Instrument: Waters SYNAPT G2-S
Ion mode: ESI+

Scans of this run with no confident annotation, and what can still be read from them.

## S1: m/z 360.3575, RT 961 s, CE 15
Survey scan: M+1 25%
64.025 | 1.3
85.102 | 1.9
91.053 | 27.4 C7H7+
119.085 | 1.5
134.097 | 1.3
149.133 | 1.7
180.096 | 1.2
194.089 | 1.1
235.074 | 1.3
241.161 | 1.2
268.297 | 49.0 C18H38N+ (loss of C7H8)
269.299 | 16.9
270.304 | 2.9
287.054 | 1.2
290.031 | 1.1
340.232 | 1.6
360.357 | 100.0 precursor
Annotation: [M]+ of C25H46N; probably Cetalkonium, CCCCCCCCCCCCCCCC[N+](C)(C)Cc1ccccc1 or a near isomer. Likely class: Benzene and substituted derivatives. This scan alone may not settle the call. (p = 0.79).
Chance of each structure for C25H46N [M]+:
- Cetalkonium, CCCCCCCCCCCCCCCC[N+](C)(C)Cc1ccccc1 (0.79)
- none of these (0.21)

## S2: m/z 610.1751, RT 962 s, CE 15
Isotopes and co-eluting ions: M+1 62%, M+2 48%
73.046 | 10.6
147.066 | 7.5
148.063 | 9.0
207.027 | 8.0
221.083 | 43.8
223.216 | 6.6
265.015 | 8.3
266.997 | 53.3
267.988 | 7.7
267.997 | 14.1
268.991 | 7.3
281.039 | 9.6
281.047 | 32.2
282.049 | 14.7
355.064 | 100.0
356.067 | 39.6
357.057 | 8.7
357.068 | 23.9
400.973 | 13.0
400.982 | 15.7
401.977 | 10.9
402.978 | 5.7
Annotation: Reads as siloxane background ion. (p = 0.95)

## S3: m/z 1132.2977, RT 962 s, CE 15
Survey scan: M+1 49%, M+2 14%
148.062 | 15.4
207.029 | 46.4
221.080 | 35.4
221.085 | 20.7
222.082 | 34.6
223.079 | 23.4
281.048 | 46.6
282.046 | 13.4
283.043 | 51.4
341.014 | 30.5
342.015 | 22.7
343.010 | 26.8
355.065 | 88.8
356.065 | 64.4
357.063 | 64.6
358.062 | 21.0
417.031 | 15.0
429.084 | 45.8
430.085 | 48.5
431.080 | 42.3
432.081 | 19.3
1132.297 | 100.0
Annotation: Reads as siloxane background ion. This scan alone may not settle the call. (p = 0.93)

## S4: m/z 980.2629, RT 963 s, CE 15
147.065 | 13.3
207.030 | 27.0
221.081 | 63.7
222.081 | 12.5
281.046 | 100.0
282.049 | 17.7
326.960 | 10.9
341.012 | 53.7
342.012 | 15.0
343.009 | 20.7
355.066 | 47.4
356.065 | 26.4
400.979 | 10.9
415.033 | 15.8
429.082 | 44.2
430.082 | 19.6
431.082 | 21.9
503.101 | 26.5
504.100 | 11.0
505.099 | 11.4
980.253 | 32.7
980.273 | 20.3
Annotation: Reads as siloxane background ion. (p = 0.95)

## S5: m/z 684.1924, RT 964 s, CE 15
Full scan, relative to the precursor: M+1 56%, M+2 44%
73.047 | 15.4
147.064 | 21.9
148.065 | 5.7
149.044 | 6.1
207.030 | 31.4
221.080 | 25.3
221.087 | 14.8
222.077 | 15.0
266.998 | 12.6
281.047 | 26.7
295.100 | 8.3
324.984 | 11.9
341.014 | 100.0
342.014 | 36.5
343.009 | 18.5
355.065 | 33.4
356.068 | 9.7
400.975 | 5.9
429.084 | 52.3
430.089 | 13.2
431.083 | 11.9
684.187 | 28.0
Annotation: Reads as siloxane background ion. This scan alone may not settle the call. (p = 0.89)

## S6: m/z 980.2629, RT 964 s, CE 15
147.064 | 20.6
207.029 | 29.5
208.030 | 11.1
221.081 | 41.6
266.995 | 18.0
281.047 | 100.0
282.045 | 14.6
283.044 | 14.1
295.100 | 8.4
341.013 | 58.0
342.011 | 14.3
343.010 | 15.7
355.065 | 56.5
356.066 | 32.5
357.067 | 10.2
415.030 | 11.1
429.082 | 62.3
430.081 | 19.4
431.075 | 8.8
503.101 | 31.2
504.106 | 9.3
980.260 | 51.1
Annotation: Reads as siloxane background ion. This scan alone may not settle the call. (p = 0.91)

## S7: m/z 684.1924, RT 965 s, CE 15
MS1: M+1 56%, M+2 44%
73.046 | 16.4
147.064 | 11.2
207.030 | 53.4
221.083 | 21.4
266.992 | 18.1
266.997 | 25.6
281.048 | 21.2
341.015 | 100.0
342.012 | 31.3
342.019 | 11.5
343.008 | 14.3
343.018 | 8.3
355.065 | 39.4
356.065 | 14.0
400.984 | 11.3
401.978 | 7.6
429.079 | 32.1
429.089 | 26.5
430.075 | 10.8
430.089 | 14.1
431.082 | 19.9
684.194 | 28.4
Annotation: Reads as siloxane background ion. This scan alone may not settle the call. (p = 0.90)

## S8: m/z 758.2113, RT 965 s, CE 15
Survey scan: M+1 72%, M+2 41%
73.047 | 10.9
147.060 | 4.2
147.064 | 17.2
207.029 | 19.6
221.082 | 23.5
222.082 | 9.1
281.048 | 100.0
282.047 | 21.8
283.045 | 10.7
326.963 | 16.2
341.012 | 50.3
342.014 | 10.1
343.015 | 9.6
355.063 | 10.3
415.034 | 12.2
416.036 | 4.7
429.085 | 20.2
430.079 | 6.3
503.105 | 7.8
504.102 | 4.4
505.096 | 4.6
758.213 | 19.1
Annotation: Reads as siloxane background ion. (p = 0.95)

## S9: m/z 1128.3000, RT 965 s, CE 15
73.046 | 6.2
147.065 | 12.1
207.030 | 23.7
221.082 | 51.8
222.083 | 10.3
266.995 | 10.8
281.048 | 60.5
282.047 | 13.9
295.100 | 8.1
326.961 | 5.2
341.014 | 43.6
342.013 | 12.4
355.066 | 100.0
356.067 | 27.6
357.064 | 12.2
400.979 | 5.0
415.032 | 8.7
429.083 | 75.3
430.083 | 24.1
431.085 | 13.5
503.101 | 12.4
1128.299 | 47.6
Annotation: Reads as siloxane background ion. This scan alone may not settle the call. (p = 0.93)

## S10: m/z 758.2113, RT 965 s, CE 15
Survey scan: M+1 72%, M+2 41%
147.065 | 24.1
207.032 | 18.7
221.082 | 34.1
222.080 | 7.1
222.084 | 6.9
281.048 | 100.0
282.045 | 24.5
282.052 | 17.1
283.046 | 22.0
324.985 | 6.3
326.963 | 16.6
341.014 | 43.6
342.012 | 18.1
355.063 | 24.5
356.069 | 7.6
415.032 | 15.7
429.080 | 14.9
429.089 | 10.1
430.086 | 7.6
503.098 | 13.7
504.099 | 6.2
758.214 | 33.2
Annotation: Reads as siloxane background ion. (p = 0.95)

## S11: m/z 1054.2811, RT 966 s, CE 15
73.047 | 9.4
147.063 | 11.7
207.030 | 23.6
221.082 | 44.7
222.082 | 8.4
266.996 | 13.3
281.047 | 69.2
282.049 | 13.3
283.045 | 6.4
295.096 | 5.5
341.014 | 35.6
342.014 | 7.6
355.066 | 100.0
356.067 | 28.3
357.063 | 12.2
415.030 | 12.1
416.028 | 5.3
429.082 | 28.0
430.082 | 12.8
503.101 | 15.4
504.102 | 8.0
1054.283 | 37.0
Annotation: Reads as siloxane background ion. This scan alone may not settle the call. (p = 0.93)

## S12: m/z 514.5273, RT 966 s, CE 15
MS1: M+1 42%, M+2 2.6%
73.074 | 3.4
160.072 | 2.1
162.091 | 4.5
226.251 | 2.8 C15H32N+
240.107 | 1.8
240.266 | 15.1 C16H34N+
240.272 | 6.6
241.267 | 2.2
268.970 | 2.3
331.122 | 1.7
339.051 | 3.1
370.212 | 2.2
400.859 | 2.0
406.863 | 1.9
413.286 | 3.1
422.467 | 41.2 C29H60N+ (loss of C7H8)
423.462 | 2.9
423.472 | 8.5
430.780 | 1.6
451.160 | 2.1
468.030 | 2.6
514.528 | 100.0 precursor
Annotation: Likely formula C36H68N ([M]+, ion C36H68N+). This scan alone may not settle the call. (p = 0.75).
Chance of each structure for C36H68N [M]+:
- benzyl-methyl-di(tetradecyl)azanium, CCCCCCCCCCCCCC[N+](C)(CCCCCCCCCCCCCC)Cc1ccccc1 (0.26)
- CCCCCCCCCCCCCCC[N+](C)(CCCCCCCCCCCCC)Cc1ccccc1 (in silico) (0.04)
- none of these (0.70)

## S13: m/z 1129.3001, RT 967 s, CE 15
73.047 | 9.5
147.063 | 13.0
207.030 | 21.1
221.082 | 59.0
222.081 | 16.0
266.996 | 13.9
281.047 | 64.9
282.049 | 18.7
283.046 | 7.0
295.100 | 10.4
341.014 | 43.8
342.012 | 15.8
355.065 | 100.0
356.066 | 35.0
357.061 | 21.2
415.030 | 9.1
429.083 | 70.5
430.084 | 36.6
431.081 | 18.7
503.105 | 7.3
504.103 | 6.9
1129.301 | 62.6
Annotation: Reads as siloxane background ion. (p = 0.95)

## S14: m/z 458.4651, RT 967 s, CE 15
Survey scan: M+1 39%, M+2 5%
91.053 | 4.4 C7H7+
143.085 | 3.3
157.984 | 4.0
159.052 | 1.7
161.069 | 2.4
179.117 | 2.8
198.218 | 6.6
212.234 | 34.5 C14H30N+
213.241 | 6.1
247.173 | 1.9
274.135 | 2.7
290.282 | 1.8 C20H36N+ (loss of C12H24)
302.896 | 2.8
304.051 | 2.4
324.991 | 1.8
332.962 | 1.7
341.010 | 2.1
366.406 | 35.7 C25H52N+ (loss of C7H8)
366.413 | 9.0
367.403 | 10.7
368.404 | 1.7
458.466 | 100.0 precursor
Annotation: Best ion formula, uncertain: C32H60N+. This scan alone may not settle the call. (p = 0.72).
Chance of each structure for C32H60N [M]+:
- benzyl-didodecyl-methylazanium, CCCCCCCCCCCC[N+](C)(CCCCCCCCCCCC)Cc1ccccc1 (0.32)
- benzyl-propyl-di(undecyl)azanium, CCCCCCCCCCC[N+](CCC)(CCCCCCCCCCC)Cc1ccccc1 (0.03)
- none of these (0.65)

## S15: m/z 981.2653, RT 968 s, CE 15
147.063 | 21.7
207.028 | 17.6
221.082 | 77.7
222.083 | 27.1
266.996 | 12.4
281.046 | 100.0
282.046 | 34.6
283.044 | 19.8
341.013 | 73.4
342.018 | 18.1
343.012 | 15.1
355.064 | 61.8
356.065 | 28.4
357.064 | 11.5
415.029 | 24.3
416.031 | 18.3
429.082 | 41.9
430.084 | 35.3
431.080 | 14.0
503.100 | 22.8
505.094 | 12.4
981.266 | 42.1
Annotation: Reads as siloxane background ion. This scan alone may not settle the call. (p = 0.91)

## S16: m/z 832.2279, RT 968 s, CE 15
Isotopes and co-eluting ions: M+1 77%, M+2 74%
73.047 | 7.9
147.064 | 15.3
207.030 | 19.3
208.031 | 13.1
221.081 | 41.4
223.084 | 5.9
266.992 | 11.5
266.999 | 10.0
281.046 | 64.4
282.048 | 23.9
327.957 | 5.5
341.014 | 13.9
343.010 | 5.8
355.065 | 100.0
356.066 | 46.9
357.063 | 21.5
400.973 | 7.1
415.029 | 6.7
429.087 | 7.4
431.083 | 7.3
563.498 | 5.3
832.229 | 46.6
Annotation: Reads as siloxane background ion. This scan alone may not settle the call. (p = 0.93)

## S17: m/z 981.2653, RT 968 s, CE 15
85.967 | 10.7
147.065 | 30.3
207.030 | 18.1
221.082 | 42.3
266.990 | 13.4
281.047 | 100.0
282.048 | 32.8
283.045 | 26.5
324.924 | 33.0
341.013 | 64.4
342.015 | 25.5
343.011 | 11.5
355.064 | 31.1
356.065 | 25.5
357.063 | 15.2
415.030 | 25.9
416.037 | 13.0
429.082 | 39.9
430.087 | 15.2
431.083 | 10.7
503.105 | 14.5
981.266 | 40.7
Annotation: Reads as siloxane background ion. This scan alone may not settle the call. (p = 0.91)

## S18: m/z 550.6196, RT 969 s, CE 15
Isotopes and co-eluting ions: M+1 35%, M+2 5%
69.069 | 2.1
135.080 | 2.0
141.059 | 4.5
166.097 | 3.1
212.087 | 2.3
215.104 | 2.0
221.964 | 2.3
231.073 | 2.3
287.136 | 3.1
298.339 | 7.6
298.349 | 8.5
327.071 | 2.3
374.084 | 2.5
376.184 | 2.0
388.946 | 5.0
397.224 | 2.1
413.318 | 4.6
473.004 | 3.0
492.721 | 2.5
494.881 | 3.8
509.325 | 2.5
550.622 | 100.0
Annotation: By mass alone: 69.069 C5H9+.

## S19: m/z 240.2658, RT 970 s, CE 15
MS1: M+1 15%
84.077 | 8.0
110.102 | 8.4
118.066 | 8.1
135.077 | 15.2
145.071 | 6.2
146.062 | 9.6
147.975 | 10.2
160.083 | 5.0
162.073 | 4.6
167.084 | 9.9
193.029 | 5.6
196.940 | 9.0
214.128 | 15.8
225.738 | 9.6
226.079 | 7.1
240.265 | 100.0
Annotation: Composition C16H34N+; not identified further. Possibly formed in the source.

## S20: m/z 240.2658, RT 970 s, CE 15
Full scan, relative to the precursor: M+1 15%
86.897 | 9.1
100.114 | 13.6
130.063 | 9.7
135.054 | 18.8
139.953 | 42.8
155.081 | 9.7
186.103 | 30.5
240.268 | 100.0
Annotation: Composition C16H34N+; not identified further. Possibly formed in the source.

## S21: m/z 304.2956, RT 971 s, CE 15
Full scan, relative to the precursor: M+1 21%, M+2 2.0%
91.054 | 97.3 C7H7+
113.083 | 3.0
124.075 | 3.3
152.145 | 5.3
164.117 | 4.3
182.136 | 5.3
189.084 | 3.8
197.798 | 4.7
203.156 | 3.3
212.235 | 100.0 C14H30N+ (loss of C7H8)
213.236 | 27.9
213.244 | 3.7
214.238 | 4.5
215.250 | 3.7
236.989 | 5.4
237.886 | 3.8
241.046 | 5.2
251.047 | 3.2
258.192 | 3.1
265.016 | 3.3
272.134 | 3.6
304.295 | 96.5
Annotation: [M]+ of C21H38N; probably Benzododecinium, CCCCCCCCCCCC[N+](C)(C)Cc1ccccc1 or a near isomer. Likely class: Benzene and substituted derivatives. This scan alone may not settle the call. (p = 0.87).
Chance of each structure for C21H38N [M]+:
- Benzododecinium, CCCCCCCCCCCC[N+](C)(C)Cc1ccccc1 (0.87)
- none of these (0.13)

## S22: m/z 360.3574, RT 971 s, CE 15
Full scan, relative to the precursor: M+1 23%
91.054 | 19.5 C7H7+
92.057 | 4.0
122.079 | 1.6
163.071 | 1.1
194.077 | 1.1
208.998 | 2.3
268.275 | 2.3
268.297 | 48.8 C18H38N+ (loss of C7H8)
269.241 | 2.4
269.293 | 3.2
269.303 | 6.5
270.303 | 3.4
330.402 | 1.0
360.358 | 100.0 precursor
Annotation: [M]+ of C25H46N; probably Cetalkonium, CCCCCCCCCCCCCCCC[N+](C)(C)Cc1ccccc1 or a near isomer. Likely class: Benzene and substituted derivatives. This scan alone may not settle the call. (p = 0.82).
Chance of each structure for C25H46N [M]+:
- Cetalkonium, CCCCCCCCCCCCCCCC[N+](C)(C)Cc1ccccc1 (0.82)
- none of these (0.18)
